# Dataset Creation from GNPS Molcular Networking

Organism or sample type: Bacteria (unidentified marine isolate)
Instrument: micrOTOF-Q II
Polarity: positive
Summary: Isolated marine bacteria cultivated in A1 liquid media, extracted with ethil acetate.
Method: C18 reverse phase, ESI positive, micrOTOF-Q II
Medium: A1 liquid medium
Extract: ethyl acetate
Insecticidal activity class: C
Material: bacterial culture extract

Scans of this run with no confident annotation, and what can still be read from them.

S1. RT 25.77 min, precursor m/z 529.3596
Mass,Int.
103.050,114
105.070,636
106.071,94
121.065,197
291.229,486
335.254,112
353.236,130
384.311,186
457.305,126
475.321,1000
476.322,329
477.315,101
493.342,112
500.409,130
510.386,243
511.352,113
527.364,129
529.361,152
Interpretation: Neutral losses: 3 H2O to 475.321. No formula scored well. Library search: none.

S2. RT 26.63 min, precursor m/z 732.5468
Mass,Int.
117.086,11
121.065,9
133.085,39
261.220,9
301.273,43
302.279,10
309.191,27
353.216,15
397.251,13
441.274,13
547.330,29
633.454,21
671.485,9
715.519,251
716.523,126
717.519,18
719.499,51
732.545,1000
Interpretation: Neutral losses: NH3 to 715.519. Candidate ion formulas, none certain: C42H74N3O7+, score 0.20; C49H70N3O2+, score 0.13; C43H74NO8+, score 0.11. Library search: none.

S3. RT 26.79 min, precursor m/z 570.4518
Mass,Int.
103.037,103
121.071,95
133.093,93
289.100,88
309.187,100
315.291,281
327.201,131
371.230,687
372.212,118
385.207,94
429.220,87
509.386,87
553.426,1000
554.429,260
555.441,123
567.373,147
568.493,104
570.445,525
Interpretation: Neutral losses: NH3 to 553.426. By mass alone: 103.037 C4H7O3+. No formula scored well. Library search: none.

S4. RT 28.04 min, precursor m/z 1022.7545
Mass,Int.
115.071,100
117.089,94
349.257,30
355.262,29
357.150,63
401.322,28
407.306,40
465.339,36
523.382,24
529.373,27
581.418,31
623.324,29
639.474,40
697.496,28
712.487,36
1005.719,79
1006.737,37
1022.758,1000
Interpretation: Neutral losses: NH3 to 1005.719. No formula scored well. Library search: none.

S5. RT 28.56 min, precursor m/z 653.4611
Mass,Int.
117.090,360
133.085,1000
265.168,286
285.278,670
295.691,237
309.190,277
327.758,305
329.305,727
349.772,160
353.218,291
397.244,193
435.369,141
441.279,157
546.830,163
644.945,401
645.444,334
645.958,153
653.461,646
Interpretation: Candidate ion formulas, none certain: C37H65O9+, score 0.21. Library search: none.

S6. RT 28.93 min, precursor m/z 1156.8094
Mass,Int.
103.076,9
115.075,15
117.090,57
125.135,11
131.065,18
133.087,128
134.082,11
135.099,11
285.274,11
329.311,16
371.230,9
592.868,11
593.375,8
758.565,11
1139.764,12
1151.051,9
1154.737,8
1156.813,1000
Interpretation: No formula scored well. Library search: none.

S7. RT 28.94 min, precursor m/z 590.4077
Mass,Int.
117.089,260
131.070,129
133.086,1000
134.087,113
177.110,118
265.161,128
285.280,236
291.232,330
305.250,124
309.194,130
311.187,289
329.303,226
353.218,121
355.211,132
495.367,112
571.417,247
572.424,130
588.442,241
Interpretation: Candidate ion formulas, none certain: C34H56NO7+, score 0.25; C31H60NO7S+, score 0.24. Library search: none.

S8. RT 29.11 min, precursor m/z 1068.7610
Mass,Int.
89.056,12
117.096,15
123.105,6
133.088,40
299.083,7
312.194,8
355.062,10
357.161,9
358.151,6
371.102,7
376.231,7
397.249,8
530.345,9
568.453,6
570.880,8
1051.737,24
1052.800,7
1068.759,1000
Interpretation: Neutral losses: NH3 to 1051.737. No formula scored well. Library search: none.

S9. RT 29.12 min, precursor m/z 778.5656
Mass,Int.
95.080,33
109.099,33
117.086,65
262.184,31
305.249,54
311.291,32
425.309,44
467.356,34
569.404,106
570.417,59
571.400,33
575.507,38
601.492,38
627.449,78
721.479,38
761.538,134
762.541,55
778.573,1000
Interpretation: Neutral losses: NH3 to 761.538. No formula scored well. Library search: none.

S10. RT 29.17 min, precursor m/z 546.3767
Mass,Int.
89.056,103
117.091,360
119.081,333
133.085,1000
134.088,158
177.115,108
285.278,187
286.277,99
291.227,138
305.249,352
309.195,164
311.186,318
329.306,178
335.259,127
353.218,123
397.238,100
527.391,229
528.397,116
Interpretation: Candidate ion formulas, none certain: C27H52N3O8+, score 0.10. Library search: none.

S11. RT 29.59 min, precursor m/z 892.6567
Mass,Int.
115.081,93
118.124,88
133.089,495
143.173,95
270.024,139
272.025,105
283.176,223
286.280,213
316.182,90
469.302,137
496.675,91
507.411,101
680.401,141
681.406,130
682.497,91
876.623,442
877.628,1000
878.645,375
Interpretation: By mass alone: 118.124 C6H16NO+. No formula scored well. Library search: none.

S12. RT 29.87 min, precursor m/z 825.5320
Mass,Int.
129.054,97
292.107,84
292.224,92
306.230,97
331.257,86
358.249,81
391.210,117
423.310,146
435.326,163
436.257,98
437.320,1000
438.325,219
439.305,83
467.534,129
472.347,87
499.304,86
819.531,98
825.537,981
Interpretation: Ion formula probably C40H82KO14+. This ion alone may not settle the call.
Peaks: 129.054 C6H9O3+; 423.310 C25H43O5+; 439.305 C25H43O6+; 499.304 C23H47O11+; 825.537 C40H82KO14+ precursor

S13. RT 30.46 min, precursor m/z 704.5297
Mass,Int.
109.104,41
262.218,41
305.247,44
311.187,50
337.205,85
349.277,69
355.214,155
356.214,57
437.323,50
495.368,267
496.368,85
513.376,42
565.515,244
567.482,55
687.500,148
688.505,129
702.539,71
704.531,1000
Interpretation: Neutral losses: NH3 to 687.500. No formula scored well. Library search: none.

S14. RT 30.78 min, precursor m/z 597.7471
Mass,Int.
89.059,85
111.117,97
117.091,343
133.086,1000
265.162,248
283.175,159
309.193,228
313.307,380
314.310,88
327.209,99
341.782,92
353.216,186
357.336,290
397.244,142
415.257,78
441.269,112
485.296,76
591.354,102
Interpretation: By mass alone: 111.117 C8H15+, 89.059 C4H9O2+. No formula scored well. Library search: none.

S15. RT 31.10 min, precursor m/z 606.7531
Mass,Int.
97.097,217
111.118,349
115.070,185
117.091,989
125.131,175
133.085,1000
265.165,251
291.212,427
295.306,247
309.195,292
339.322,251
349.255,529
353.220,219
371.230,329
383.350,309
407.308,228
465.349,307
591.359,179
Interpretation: By mass alone: 125.131 C9H17+, 111.118 C8H15+. No formula scored well. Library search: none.
